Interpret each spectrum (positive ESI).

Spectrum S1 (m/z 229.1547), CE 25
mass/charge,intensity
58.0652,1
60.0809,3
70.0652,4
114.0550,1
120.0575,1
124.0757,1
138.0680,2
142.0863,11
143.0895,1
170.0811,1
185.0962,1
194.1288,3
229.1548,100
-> [M]+ of C11H21N2O3; best candidate, uncertain: Tmap, CC(C(=O)N1CCCC1C(=O)[O-])[N+](C)(C)C. Class: Carboxylic acids and derivatives.
Peak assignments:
- 58.0652: C3H8N+
- 60.0809: C3H10N+
- 70.0652: C4H8N+
- 114.0550: C5H8NO2+
- 124.0757: C7H10NO+
- 138.0680: C8H10O2+•
- 142.0863: C7H12NO2+ (loss of C4H9NO)
- 170.0811: C8H12NO3+ (loss of C3H9N)
- 229.1548: C11H21N2O3+ (precursor)
Candidates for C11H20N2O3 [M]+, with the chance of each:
- Tmap, CC(C(=O)N1CCCC1C(=O)[O-])[N+](C)(C)C (69%)
- not listed (31%)

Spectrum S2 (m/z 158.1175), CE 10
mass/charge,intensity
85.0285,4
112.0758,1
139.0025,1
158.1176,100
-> Ion C8H16NO2+, likely [M+H]+ of C8H15NO2; structure open.
Peak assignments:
- 85.0285: C4H5O2+ (loss of C4H11N)
- 112.0758: C6H10NO+ (loss of C2H6O)
- 158.1176: C8H16NO2+ (precursor)

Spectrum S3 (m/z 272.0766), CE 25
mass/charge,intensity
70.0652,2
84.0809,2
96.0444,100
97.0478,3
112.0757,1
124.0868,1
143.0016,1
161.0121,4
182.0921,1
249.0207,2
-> Best ion formula, uncertain: C11H14NO7+.
Peak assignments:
- 96.0444: C5H6NO+
Candidates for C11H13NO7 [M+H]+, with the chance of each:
- 3-hydroxypyridine glucuronide, O=C(O)C1OC(Oc2cccnc2)C(O)C(O)C1O (30%)
- not listed (70%)

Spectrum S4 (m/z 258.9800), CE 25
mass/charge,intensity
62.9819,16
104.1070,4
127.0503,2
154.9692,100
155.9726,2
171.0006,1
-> Reads as inorganic or metal-containing ion.

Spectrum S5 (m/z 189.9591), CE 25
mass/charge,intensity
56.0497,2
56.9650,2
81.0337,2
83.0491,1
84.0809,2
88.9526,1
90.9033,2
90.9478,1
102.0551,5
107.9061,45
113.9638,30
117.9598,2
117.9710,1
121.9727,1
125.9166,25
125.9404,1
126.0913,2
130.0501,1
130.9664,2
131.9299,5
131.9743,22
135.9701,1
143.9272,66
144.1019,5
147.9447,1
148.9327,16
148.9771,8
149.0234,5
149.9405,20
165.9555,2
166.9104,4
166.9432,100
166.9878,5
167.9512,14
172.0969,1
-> Reads as inorganic or metal-containing ion.

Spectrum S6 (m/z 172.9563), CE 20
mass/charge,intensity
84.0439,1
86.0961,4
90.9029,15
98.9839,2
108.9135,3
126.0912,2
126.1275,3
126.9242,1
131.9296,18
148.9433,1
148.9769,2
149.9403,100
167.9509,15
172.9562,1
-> Reads as inorganic or metal-containing ion.

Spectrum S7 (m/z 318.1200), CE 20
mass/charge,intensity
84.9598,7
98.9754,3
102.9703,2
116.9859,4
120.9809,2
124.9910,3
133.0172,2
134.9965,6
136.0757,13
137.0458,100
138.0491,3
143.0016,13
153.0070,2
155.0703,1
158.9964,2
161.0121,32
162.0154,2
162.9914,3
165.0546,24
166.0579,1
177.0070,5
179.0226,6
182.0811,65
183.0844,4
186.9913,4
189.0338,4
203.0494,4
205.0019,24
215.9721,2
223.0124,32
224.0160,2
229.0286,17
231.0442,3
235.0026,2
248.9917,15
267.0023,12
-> Likely calcium adduct ion: CaC12H24NO6+.

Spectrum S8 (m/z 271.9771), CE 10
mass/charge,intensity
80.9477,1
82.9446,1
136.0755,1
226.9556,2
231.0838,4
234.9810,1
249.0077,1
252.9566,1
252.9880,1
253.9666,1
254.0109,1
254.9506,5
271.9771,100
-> Reads as inorganic or metal-containing ion.

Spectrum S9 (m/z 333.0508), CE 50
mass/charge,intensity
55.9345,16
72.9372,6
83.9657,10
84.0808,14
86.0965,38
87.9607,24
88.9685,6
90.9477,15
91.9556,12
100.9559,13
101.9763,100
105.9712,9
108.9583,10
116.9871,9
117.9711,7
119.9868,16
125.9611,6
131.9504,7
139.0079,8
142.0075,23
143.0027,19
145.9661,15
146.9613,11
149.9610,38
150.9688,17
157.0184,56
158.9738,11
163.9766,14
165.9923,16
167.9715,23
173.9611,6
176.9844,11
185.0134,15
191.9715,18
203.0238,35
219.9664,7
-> Reads as inorganic or metal-containing ion.

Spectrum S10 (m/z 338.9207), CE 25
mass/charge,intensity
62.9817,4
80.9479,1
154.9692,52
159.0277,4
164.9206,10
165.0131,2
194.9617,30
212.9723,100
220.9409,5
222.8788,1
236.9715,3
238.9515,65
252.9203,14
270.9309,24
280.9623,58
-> Reads as inorganic or metal-containing ion.

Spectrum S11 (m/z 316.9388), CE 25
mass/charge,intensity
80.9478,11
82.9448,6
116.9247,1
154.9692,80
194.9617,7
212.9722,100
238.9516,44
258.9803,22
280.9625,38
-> Reads as inorganic or metal-containing ion.

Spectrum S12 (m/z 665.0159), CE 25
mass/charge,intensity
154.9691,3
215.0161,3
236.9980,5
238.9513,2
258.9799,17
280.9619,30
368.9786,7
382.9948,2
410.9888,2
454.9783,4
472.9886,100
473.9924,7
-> Reads as inorganic or metal-containing ion. A better scan would help confirm this.

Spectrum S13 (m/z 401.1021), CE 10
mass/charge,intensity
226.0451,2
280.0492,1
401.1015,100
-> Likely iron adduct ion: FeC18H23N3O4+. A better scan would help confirm this.

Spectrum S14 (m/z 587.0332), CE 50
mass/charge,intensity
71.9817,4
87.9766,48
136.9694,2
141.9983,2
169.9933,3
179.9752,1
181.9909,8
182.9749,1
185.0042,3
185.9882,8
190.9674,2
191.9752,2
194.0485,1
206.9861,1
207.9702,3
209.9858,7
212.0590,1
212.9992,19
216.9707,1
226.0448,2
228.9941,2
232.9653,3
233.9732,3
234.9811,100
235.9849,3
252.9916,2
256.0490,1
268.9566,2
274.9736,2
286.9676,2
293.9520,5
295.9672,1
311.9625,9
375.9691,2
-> Reads as inorganic or metal-containing ion.

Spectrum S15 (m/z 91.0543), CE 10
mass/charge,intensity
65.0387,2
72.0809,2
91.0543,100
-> Best ion formula, uncertain: C7H7+.
Peak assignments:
- 65.0387: C5H5+ (loss of C2H2)
- 91.0543: C7H7+ (precursor)

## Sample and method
Organism listed for the study: Homo sapiens
Project: Recurrent unidentified spectra of human plasma (consensus spectra)
